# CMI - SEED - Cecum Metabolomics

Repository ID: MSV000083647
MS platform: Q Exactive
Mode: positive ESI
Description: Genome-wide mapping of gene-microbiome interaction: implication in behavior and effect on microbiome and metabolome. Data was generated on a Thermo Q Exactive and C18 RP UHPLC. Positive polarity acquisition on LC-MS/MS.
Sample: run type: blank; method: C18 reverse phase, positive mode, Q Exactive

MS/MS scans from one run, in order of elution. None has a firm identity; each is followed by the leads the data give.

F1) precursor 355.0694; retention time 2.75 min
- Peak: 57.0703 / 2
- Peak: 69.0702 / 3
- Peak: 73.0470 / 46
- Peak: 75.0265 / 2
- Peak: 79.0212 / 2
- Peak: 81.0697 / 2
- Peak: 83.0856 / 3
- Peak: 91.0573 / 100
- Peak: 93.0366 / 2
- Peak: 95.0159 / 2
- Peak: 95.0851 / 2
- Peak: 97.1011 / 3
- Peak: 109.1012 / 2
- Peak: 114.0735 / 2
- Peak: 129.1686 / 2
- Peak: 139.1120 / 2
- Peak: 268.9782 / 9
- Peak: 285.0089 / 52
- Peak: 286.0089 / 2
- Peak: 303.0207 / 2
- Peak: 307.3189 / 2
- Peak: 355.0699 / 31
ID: Reads as siloxane background ion.

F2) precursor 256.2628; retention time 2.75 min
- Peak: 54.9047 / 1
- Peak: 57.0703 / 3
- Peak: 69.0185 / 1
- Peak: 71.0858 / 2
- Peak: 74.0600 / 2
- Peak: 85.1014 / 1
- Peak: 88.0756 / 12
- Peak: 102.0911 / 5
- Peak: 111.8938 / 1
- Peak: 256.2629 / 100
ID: [M+H]+ of C16H33NO; a weak lead is Palmitamide, CCCCCCCCCCCCCCCC(N)=O or something close to it.
Chance of each structure for C16H33NO [M+H]+: Palmitamide, CCCCCCCCCCCCCCCC(N)=O 0.56; none of these 0.44
Peaks: 57.0703 C4H9+ loss of C12H25NO; 71.0858 C5H11+ loss of C11H23NO; 74.0600 C3H8NO+ loss of C13H26; 85.1014 C6H13+ loss of C10H21NO; 88.0756 C4H10NO+ loss of C12H24; 102.0911 C5H12NO+ loss of C11H22; 256.2629 C16H34NO+ precursor

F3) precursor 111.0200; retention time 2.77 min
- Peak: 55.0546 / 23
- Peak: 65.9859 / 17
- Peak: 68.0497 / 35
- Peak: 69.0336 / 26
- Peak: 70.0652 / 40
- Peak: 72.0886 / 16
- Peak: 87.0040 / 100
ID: No annotation.

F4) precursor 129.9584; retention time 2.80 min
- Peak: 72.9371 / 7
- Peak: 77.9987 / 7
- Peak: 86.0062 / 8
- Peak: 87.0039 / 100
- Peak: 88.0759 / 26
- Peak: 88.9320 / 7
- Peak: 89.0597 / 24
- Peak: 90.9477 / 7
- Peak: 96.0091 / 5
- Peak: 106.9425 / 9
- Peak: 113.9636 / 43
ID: Unassigned.

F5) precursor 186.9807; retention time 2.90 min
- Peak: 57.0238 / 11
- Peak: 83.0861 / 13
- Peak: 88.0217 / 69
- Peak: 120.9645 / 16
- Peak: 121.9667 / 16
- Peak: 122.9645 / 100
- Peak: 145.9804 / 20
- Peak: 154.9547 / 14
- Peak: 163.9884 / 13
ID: Reads as inorganic or metal-containing ion. A better scan would help confirm this.

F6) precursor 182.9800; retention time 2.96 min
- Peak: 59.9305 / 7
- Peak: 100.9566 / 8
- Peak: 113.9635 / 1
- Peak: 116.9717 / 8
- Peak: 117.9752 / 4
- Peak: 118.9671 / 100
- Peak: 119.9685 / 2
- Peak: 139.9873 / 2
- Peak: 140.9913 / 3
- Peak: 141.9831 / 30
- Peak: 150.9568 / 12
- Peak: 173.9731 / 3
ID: Reads as inorganic or metal-containing ion.

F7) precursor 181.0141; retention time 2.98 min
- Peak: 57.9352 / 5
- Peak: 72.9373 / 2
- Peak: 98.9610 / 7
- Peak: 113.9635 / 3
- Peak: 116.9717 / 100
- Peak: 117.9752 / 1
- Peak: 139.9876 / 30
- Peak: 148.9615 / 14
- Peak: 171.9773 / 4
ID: Reads as inorganic or metal-containing ion.

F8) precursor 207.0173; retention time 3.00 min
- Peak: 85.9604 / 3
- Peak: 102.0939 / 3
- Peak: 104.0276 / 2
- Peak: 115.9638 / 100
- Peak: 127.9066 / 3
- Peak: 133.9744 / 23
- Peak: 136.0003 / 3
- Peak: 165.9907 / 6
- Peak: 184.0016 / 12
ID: Reads as inorganic or metal-containing ion.
